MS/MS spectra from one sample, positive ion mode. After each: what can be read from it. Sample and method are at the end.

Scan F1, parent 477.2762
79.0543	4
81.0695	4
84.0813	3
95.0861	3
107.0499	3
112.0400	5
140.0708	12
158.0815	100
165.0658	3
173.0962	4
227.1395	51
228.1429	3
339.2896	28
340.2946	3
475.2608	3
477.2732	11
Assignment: Small ions: 158.0815 C7H12NO3+, 140.0708 C7H10NO2+. No formula scored well. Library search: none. RT 12.8 min.

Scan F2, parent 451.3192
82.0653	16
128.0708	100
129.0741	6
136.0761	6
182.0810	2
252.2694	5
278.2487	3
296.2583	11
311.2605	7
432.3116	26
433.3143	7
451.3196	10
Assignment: Small ions: 136.0761 C8H10NO+, 128.0708 C6H10NO2+, 82.0653 C5H8N+. No formula scored well. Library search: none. RT 12.8 min.

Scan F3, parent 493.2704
70.0648	8 = C4H8N+
79.0543	8 = C6H7+
81.0336	7 = C5H5O+
93.0698	5 = C7H9+
96.0441	6 = C5H6NO+
105.0699	6 = C8H9+
107.0491	11 = C7H7O+
107.0857	7 = C8H11+
109.1010	12 = C8H13+
119.0852	7 = C9H11+
121.1012	10 = C9H13+
122.0603	10 = C7H8NO+
123.0440	14 = C7H7O2+
131.0853	5 = C10H11+
133.1008	6 = C10H13+
138.0555	7 = C7H8NO2+
139.0865	8 = C7H11N2O+
140.0705	28 = C7H10NO2+
141.0716	6
145.0650	6 = C10H9O+
145.1011	7 = C11H13+
147.1164	12 = C11H15+
157.0986	6
164.0345	6 = C8H6NO3+
165.0660	15 = C8H9N2O2+
166.0499	23 = C8H8NO3+
183.0768	16 = C8H11N2O3+
184.0608	6 = C8H10NO4+
187.1484	7 = C14H19+
194.0809	9 = C10H12NO3+
211.1481	7 = C16H19+
229.1587	11 = C16H21O+
275.1027	7 = C14H15N2O4+
475.2580	11 = C29H35N2O4+ loss of H2O
477.2741	20
493.2683	100 = precursor
Assignment: Likely formula C29H36N2O5 ([M+H]+, ion C29H37N2O5+). Estimated probability 0.87. RT 12.9 min.

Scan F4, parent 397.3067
80.0495	8 = C5H6N+
168.1382	19 = C10H18NO+
266.2466	5
280.2644	4
290.2463	4
308.2583	100 = C19H34NO2+ loss of C3H7NO2
309.2616	18
397.3057	48 = precursor
Assignment: Tentative composition C22H41N2O4+. Estimated probability 0.52. RT 12.9 min.

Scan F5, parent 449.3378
82.0651	15 = C5H8N+
128.0705	100 = C6H10NO2+
129.0739	7
136.0764	4
142.0871	6 = C7H12NO2+
199.1064	13
311.2613	5
322.2737	8 = C20H36NO2+ loss of C6H9NO2
432.3105	19 = C26H42NO4+ loss of NH3
433.3114	6
Assignment: Tentative composition C26H45N2O4+. Estimated probability 0.65. RT 13.2 min.

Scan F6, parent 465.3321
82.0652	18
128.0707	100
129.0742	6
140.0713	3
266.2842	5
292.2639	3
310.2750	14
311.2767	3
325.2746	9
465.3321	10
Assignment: Formula candidates: C26H45N2O5+, score 0.88. Under C26H45N2O5+: peaks explained: 325.2746 C20H37O3+, 310.2750 C19H36NO2+, 266.2842 C18H36N+, 128.0707 C6H10NO2+, 82.0652 C5H8N+. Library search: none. RT 13.4 min.

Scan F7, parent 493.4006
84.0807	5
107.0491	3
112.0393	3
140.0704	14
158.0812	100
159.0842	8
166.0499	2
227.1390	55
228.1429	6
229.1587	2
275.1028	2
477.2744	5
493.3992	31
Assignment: Small ions: 158.0812 C7H12NO3+, 140.0704 C7H10NO2+. Formula candidates: C29H53N2O4+, score 0.29. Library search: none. RT 13.5 min.

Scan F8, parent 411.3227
80.0494	5 = C5H6N+
196.1694	6 = C12H22NO+
276.2688	3
280.2635	3
294.2812	4
304.2643	4
322.2742	100 = C20H36NO2+ loss of C3H7NO2
323.2780	20
350.2699	3
393.3102	3
411.3221	42 = precursor
Assignment: Tentative composition C23H43N2O4+. Likely class: Carboxylic acids and derivatives. Estimated probability 0.73. RT 13.6 min.

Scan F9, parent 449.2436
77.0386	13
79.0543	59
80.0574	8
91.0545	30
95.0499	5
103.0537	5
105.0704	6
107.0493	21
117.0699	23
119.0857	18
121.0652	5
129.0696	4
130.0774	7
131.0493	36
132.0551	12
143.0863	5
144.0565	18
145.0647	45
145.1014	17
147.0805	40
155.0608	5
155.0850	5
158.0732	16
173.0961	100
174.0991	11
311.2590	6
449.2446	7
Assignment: Small ions: 145.1014 C11H13+, 119.0857 C9H11+, 117.0699 C9H9+, 107.0493 C7H7O+, 105.0704 C8H9+, 91.0545 C7H7+, 79.0543 C6H7+, 77.0386 C6H5+. No formula scored well. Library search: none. RT 13.9 min.

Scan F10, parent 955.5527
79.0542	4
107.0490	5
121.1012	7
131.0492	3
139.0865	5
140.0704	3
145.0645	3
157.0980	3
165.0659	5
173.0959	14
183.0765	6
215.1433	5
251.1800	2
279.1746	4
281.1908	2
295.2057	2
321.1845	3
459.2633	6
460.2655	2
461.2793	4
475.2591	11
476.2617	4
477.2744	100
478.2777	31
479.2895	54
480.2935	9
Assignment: Small ions: 139.0865 C7H11N2O+, 121.1012 C9H13+. No formula scored well. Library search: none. RT 14.4 min.

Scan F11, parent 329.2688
67.0543	10 = C5H7+
69.0699	11 = C5H9+
71.0856	3
79.0542	18 = C6H7+
81.0700	40 = C6H9+
82.0736	3
83.0856	25 = C6H11+
91.0551	4 = C7H7+
93.0701	23 = C7H9+
95.0857	41 = C7H11+
96.0888	3
97.0648	12 = C6H9O+
97.1016	23 = C7H13+
107.0857	20 = C8H11+
109.1017	18 = C8H13+
111.0811	6 = C7H11O+
111.1167	7 = C8H15+
121.1014	41 = C9H13+
122.1047	3
123.1171	13 = C9H15+
125.0963	3
135.1169	32 = C10H15+ loss of C9H22O4
136.1197	3
137.1326	9 = C10H17+ loss of C9H20O4
139.1119	5 = C9H15O+ loss of C10H22O3
149.1331	14 = C11H17+ loss of C8H20O4
163.1486	7 = C12H19+ loss of C7H18O4
177.1628	3
219.2111	53 = C16H27+ loss of C3H10O4
220.2147	9
237.2214	100 = C16H29O+ loss of C3H8O3
238.2251	17
255.2331	10
311.2585	48 = C19H35O3+ loss of H2O
312.2614	10
329.2681	8 = precursor
Assignment: Probably MG 16:1, C19H36O4, as [M+H]+. Estimated probability 0.77. RT 14.5 min.

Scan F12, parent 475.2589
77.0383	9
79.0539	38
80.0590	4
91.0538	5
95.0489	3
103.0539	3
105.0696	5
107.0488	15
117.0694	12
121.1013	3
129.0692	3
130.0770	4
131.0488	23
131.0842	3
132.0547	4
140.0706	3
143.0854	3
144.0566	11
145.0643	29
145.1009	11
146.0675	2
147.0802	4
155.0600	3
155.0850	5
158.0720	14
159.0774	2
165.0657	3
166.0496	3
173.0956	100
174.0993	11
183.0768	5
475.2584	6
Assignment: Formula candidates: C29H35N2O4+, score 0.64. Under C29H35N2O4+: assigned ions: 183.0768 C8H11N2O3+, 173.0956 C12H13O+, 155.0850 C12H11+, 147.0802 C10H11O+, 145.1009 C11H13+, 145.0643 C10H9O+, 131.0488 C9H7O+, 117.0694 C9H9+, 107.0488 C7H7O+, 105.0696 C8H9+, 91.0538 C7H7+, 79.0539 C6H7+, 77.0383 C6H5+. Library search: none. RT 14.5 min.

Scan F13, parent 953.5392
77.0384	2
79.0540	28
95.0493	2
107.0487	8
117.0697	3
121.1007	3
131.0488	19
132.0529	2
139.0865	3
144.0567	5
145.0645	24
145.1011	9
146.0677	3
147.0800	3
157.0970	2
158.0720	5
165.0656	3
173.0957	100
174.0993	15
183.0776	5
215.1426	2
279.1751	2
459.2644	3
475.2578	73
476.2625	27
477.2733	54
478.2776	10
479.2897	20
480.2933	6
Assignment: The ion at 477.2733 would be the monomer if this is a proton-bound dimer. Small ions: 145.1011 C11H13+, 79.0540 C6H7+. No formula scored well. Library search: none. RT 14.6 min.

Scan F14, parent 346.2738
151.0626	16 = C8H9NO2+•
152.0688	3
164.0704	24 = C9H10NO2+ loss of C13H26
165.0770	3
178.0865	8 = C10H12NO2+ loss of C12H24
192.1013	4 = C11H14NO2+ loss of C11H22
206.1164	5
220.1331	4 = C13H18NO2+ loss of C9H18
346.2737	100 = precursor
Assignment: Likely formula C22H35NO2 ([M+H]+, ion C22H36NO2+). Estimated probability 0.71. RT 14.7 min.

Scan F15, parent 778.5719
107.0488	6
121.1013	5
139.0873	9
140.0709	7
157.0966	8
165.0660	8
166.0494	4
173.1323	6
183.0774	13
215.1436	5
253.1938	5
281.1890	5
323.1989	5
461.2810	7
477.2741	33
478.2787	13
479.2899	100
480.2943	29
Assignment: Small ions: 173.1323 C13H17+, 140.0709 C7H10NO2+, 107.0488 C7H7O+. No formula scored well. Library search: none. RT 14.7 min.

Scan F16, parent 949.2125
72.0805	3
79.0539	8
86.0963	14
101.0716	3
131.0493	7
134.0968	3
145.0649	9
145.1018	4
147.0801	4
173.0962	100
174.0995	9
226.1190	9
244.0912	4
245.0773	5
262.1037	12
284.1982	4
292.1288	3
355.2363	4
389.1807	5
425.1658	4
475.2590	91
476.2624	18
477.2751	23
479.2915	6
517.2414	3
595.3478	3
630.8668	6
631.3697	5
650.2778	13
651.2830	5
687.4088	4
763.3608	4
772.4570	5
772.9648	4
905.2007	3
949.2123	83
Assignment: Small ions: 86.0963 C5H12N+, 79.0539 C6H7+. No formula scored well. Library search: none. RT 14.7 min.

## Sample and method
Source: Pseudoalteromonas
Mass spectrometer: impact II
Extract: dried (lyophilized) material
Material: bacterial culture from coral isolate
